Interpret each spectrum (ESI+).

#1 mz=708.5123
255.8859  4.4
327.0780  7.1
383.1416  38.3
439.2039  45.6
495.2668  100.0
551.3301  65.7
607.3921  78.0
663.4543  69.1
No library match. Candidate ion formulas, none certain: C44H71NO4P+ (96% of fragment height). Neutral losses: C2H7N to 663.4543. tR 732 s.

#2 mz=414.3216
81.0701  18.1 [C6H9+]
93.0702  21.4 [C7H9+]
95.0856  19.3 [C7H11+]
99.0443  11.9 [C5H7O2+]
105.0698  9.1 [C8H9+]
107.0856  17.0 [C8H11+]
109.0648  8.3 [C7H9O+]
109.1009  12.3 [C8H13+]
119.0857  9.9 [C9H11+]
121.1013  37.2 [C9H13+]
131.0856  9.0 [C10H11+]
133.1013  8.0 [C10H13+]
139.1118  26.6 [C9H15O+]
145.1014  9.4 [C11H13+]
149.0963  25.5 [C10H13O+]
149.1326  30.3 [C11H17+]
159.1166  12.0 [C12H15+]
167.1070  18.1 [C10H15O2+]
167.1433  10.2 [C11H19O+]
171.1382  36.9 [C10H19O2+]
175.0157  14.0
197.1537  11.6 [C12H21O2+]
215.1642  11.9 [C12H23O3+]
217.1436  53.2 [C11H21O4+]
221.1538  11.9 [C14H21O2+]
225.1852  28.9 [C14H25O2+]
239.1644  50.2 [C14H23O3+]
243.1957  31.5 [C14H27O3+]
245.1746  39.1 [C13H25O4+]
249.1850  33.1
267.1959  67.5 [C16H27O3+]
271.1910  38.2 [C15H27O4+]
299.2227  33.6 [C17H31O4+]
305.2115  100.0
337.2388  18.5
369.2186  29.8
Ion formula probably C23H44NO5+. (p = 0.58). tR 647 s.

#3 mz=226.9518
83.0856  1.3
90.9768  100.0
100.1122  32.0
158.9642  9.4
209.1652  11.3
Likely salt cluster ion: C3H3O6Na4+. (p = 0.97). tR 747 s.

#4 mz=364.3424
81.0702  17.8 [C6H9+]
83.0859  21.8 [C6H11+]
85.1013  23.4 [C6H13+]
87.0443  56.1 [C4H7O2+]
89.0599  59.5
93.0699  7.6 [C7H9+]
95.0855  8.8 [C7H11+]
97.0649  10.5 [C6H9O+]
97.1013  46.6 [C7H13+]
103.0391  100.0 [C4H7O3+]
107.0706  36.0 [C4H11O3+]
107.0857  7.8 [C8H11+]
111.0806  11.8 [C7H11O+]
111.1168  10.7 [C8H15+]
115.0753  10.0 [C6H11O2+]
117.0912  7.0 [C6H13O2+]
119.0705  49.9 [C5H11O3+]
119.0853  7.9 [C9H11+]
121.1012  15.1 [C9H13+]
125.0963  66.2 [C8H13O+]
129.0910  21.4 [C7H13O2+]
133.0861  14.4
139.1119  65.8 [C9H15O+]
143.1070  22.2 [C8H15O2+]
147.0653  37.4
151.0965  21.5 [C6H15O4+]
157.1226  71.4 [C9H17O2+]
160.0756  13.0
165.0763  32.5
169.1223  12.1 [C10H17O2+]
171.1382  62.3 [C10H19O2+]
183.1382  13.3 [C11H19O2+]
251.0478  38.2
252.0506  51.9
319.2837  10.2 [C18H39O4+ (loss of C2H7N)]
346.2381  8.0
Ion C20H46NO4+, likely [M+NH4]+ of C20H42O4; structure open. This scan alone may not settle the call. (p = 0.70). tR 649 s.

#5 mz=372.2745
81.0702  6.4 [C6H9+]
83.0857  2.4
84.0446  13.9 [C4H6NO+]
85.1012  2.5
93.0701  3.5
95.0858  8.3 [C7H11+]
97.1013  2.3
98.0602  8.1 [C5H8NO+]
105.0701  2.3
107.0857  4.3 [C8H11+]
109.1014  6.3 [C8H13+]
116.0708  25.0 [C5H10NO2+]
119.0855  2.5
121.0650  2.7
121.1012  4.0
123.1167  2.3
130.0501  32.1 [C5H8NO3+]
135.0804  2.9
135.1169  2.4
144.0657  10.3 [C6H10NO3+]
145.0494  3.8
149.0962  2.4
162.0762  45.0 [C6H12NO4+]
165.0909  2.2
175.0154  2.2
201.0313  8.0
202.0346  6.2
221.1328  9.7
233.1543  2.9
234.1584  4.2
235.1608  4.8
263.1433  2.9
291.1961  12.2 [C18H27O3+ (loss of C2H11NO2)]
295.1698  26.7
311.2947  100.0
323.2138  5.4
Ion C20H38NO5+, likely [M+H]+ of C20H37NO5; structure open. (p = 0.94). tR 632 s.

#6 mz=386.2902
81.0701  1.6
93.0700  1.0
95.0856  1.1
121.1013  4.8 [C9H13+]
130.1593  1.1
131.0856  1.1
139.1118  6.1 [C9H15O+]
142.1592  25.1
143.1068  6.5 [C8H15O2+]
149.0965  1.9
167.1070  1.1
170.1542  27.5 [C10H20NO+]
172.1698  28.7 [C10H22NO+]
184.1698  3.0
199.1326  1.1
212.1647  88.2 [C12H22NO2+]
217.1436  9.5 [C11H21O4+]
239.1642  2.1
271.1909  1.9
313.3217  100.0
341.3167  46.6
Ion formula probably C21H40NO5+. This scan alone may not settle the call. (p = 0.80). tR 628 s.

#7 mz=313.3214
79.0545  4.4 [C6H7+]
81.0701  6.3 [C6H9+]
91.0543  5.7 [C7H7+]
93.0700  6.5 [C7H9+]
95.0856  8.2 [C7H11+]
105.0700  5.8 [C8H9+]
107.0856  5.2 [C8H11+]
109.1014  3.2 [C8H13+]
117.0700  5.5
119.0856  6.7 [C9H11+]
121.1012  4.1 [C9H13+]
129.0700  8.5
131.0857  6.0
133.1012  7.3 [C10H13+]
142.1592  44.1 [C9H20N+]
143.0857  8.4
145.1013  5.4
147.1169  3.8 [C11H15+]
155.0856  5.2
157.1013  8.3
159.1169  3.8
169.1013  6.3
171.1170  7.7
172.1698  57.8 [C10H22NO+]
183.1170  5.9
185.1327  5.8
197.1328  6.2
207.1176  2.9
211.1119  3.4
221.1328  4.0
225.1272  2.9
237.1641  2.9
239.1795  6.5
263.1791  7.2
281.1904  10.7
313.3216  100.0 [C19H41N2O+ precursor]
Ion C19H41N2O+, likely [M+H]+ of C19H40N2O; structure open. Class: Carboxylic acids and derivatives. (p = 0.90). tR 622 s.

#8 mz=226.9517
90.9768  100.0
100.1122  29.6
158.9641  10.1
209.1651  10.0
Likely inorganic or metal-containing ion. (p = 0.80). tR 739 s.

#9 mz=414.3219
79.0544  1.6
81.0700  4.4 [C6H9+]
83.0857  3.0
93.0699  2.8
95.0855  3.2
107.0856  3.8
109.0650  2.3
109.1013  3.4
111.0807  1.6
119.0859  1.7
121.1015  5.1 [C9H13+]
133.1013  2.1
135.1167  2.2
147.1174  2.4
149.0965  11.1 [C10H13O+]
149.1326  10.0 [C11H17+]
151.1121  3.3
153.1278  1.9
159.1170  3.3
163.1122  5.0 [C11H15O+]
165.1280  2.4
167.1437  4.3 [C11H19O+]
171.1383  5.7 [C10H19O2+]
177.1277  3.2
181.1228  3.7
215.1648  1.8
225.1856  2.2
229.1812  1.7
243.1958  2.0
245.1748  10.7 [C13H25O4+]
249.1845  2.1
267.1961  4.4 [C16H27O3+]
299.2231  2.3
301.2176  3.0
333.2429  100.0 [C21H33O3+ (loss of C2H11NO2)]
365.2689  6.9 [C22H37O4+ (loss of CH7NO)]
Ion C23H44NO5+, likely [M+NH4]+ of C23H40O5; structure open. (p = 0.78). tR 663 s.

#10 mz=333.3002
79.0546  15.7 [C6H7+]
81.0702  23.7 [C6H9+]
83.0856  12.2 [C6H11+]
85.1014  59.2 [C6H13+]
89.0599  100.0
91.0544  24.6 [C7H7+]
93.0701  24.0 [C7H9+]
95.0856  20.9 [C7H11+]
97.0651  15.0 [C6H9O+]
99.0805  20.7 [C6H11O+]
104.9682  22.7
105.0700  20.0 [C8H9+]
107.0858  14.8 [C8H11+]
109.0648  9.5 [C7H9O+]
109.1012  9.0 [C8H13+]
117.0701  24.9
119.0858  19.7 [C9H11+]
121.1013  15.2 [C9H13+]
122.9790  13.6
129.0702  13.6
131.0856  25.5
133.0861  26.2
133.1013  14.8 [C10H13+]
143.0853  17.1
145.1013  22.9
147.1171  18.8 [C11H15+]
151.0968  59.9 [C6H15O4+]
151.1112  10.2 [C10H15O+]
157.1014  10.3
159.1171  14.3
161.0963  11.0
161.1325  9.9 [C12H17+]
169.1013  19.5
185.1323  8.8
187.1125  14.6
301.2174  16.0
Ion formula probably C19H41O4+. (p = 0.57). tR 647 s.
Candidates for C19H40O4 [M+H]+, with the chance of each: 38% 2-[2-(2-tridecoxyethoxy)ethoxy]ethanol, CCCCCCCCCCCCCOCCOCCOCCO; 62% none of these

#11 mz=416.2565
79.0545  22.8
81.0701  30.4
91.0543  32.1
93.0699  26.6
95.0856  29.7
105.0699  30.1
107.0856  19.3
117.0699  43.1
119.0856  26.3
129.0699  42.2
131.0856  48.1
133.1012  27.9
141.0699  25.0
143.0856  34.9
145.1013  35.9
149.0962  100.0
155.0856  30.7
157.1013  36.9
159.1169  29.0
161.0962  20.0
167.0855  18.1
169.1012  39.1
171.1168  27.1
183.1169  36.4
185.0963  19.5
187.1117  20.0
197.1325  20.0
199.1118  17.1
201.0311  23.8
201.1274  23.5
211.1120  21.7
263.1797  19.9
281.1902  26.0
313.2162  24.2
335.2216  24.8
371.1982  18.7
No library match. Candidate ion formulas, none certain: C21H39NO5P+ (100% of fragment height). Neutral losses: C2H7N to 371.1982. Small ions: 171.1168 C13H15+, 169.1012 C13H13+, 159.1169 C12H15+, 157.1013 C12H13+, 155.0856 C12H11+, 149.0962 C10H13O+, 145.1013 C11H13+, 143.0856 C11H11+, 141.0699 C11H9+, 133.1012 C10H13+, 131.0856 C10H11+, 129.0699 C10H9+, 119.0856 C9H11+, 117.0699 C9H9+, 107.0856 C8H11+, 105.0699 C8H9+, 95.0856 C7H11+, 93.0699 C7H9+, 91.0543 C7H7+, 81.0701 C6H9+, 79.0545 C6H7+. Often a marker: 91.0543 (benzyl or tropylium); isomers are possible. tR 629 s.

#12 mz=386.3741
121.1012  2.5
130.1591  1.0
139.1119  3.1
142.1592  25.5 [C9H20N+]
143.1067  3.4
149.0961  1.0
170.1541  27.2 [C10H20NO+]
172.1697  30.1 [C10H22NO+]
184.1697  3.1
212.1646  87.5 [C12H22NO2+]
217.1436  5.1
239.1643  1.7
271.1907  1.6
313.3216  100.0 [C19H41N2O+ (loss of C3H7NO)]
341.3166  43.6 [C20H41N2O2+ (loss of C2H7N)]
Ion formula probably C22H48N3O2+. (p = 0.85). tR 627 s.

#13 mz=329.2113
79.0545  8.6 [C6H7+]
81.0701  6.7 [C6H9+]
91.0544  9.9 [C7H7+]
93.0700  7.7 [C7H9+]
95.0856  7.1 [C7H11+]
97.0649  17.8 [C6H9O+]
101.0599  100.0 [C5H9O2+]
105.0700  9.0 [C8H9+]
107.0493  5.3 [C7H7O+]
107.0856  5.2 [C8H11+]
117.0700  9.7 [C9H9+]
119.0857  5.6 [C9H11+]
125.0598  5.8 [C7H9O2+]
129.0183  11.6
129.0548  55.1 [C6H9O3+]
129.0694  13.4 [C10H9+]
131.0857  8.0 [C10H11+]
133.1013  5.5 [C10H13+]
139.0026  3.7
143.0858  10.4 [C11H11+]
145.1015  4.1 [C11H13+]
147.0804  3.8
149.0963  9.9 [C10H13O+]
155.0856  4.5 [C12H11+]
157.0134  5.1
157.1014  5.7 [C12H13+]
159.1169  3.7
167.0857  4.6 [C13H11+]
169.1014  4.8 [C13H13+]
177.0912  4.2 [C11H13O2+]
181.1014  4.4 [C14H13+]
183.1172  3.9
185.1327  10.6 [C14H17+]
228.1149  4.1
297.1858  6.5 [C20H25O2+ (loss of CH4O)]
329.2116  6.2 [C21H29O3+ precursor]
Tentatively the lipid FA 20:7;O methyl ester (C21H28O3, [M+H]+). (p = 0.55). tR 642 s.

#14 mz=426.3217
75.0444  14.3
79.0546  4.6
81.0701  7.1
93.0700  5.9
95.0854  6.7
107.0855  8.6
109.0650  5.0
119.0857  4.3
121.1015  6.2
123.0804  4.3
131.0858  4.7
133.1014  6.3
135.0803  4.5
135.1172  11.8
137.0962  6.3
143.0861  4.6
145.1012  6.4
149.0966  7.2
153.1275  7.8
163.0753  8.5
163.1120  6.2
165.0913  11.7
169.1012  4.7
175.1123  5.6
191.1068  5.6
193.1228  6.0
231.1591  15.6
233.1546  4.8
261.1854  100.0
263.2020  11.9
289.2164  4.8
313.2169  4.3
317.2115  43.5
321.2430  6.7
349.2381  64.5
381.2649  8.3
Ion formula probably C24H44NO5+. tR 653 s.

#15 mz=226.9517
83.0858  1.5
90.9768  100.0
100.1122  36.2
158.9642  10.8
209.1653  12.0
Likely inorganic or metal-containing ion. This scan alone may not settle the call. (p = 0.78). tR 733 s.

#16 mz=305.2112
79.0545  14.2 [C6H7+]
81.0701  13.4 [C6H9+]
85.1013  45.0 [C6H13+]
89.0598  100.0
91.0543  9.7 [C7H7+]
93.0700  18.0 [C7H9+]
95.0856  14.2 [C7H11+]
97.0649  46.0 [C6H9O+]
105.0699  8.2 [C8H9+]
107.0493  6.9 [C7H7O+]
107.0703  23.2 [C4H11O3+]
107.0855  8.9 [C8H11+]
109.0649  7.7 [C7H9O+]
117.0699  6.2 [C9H9+]
119.0856  8.5 [C9H11+]
121.1012  8.5 [C9H13+]
123.0805  11.8 [C8H11O+]
129.0699  4.0
131.0856  7.8 [C10H11+]
133.0650  3.8
133.0860  14.4
133.1013  8.3 [C10H13+]
135.0804  4.6 [C9H11O+]
143.0857  3.6
145.1012  5.6 [C11H13+]
149.0962  13.9 [C10H13O+]
151.0966  24.2
157.1013  5.0 [C12H13+]
159.1169  4.2 [C12H15+]
161.0961  11.0 [C11H13O+]
165.1123  4.8
171.1169  5.4 [C13H15+]
175.1118  8.9 [C12H15O+]
177.1275  3.9
273.1848  6.3 [C18H25O2+ (loss of CH4O)]
305.2123  4.9 [C19H29O3+ precursor]
Ion C19H29O3+, likely [M+H]+ of C19H28O3; structure open. (p = 0.75). tR 631 s.

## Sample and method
Source given for the study: Ocean Environmental Samples
Instrument: Q Exactive
Study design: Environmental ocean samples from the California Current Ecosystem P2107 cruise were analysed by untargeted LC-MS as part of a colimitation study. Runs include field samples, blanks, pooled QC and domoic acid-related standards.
Sample: method: Q Exactive
Dataset: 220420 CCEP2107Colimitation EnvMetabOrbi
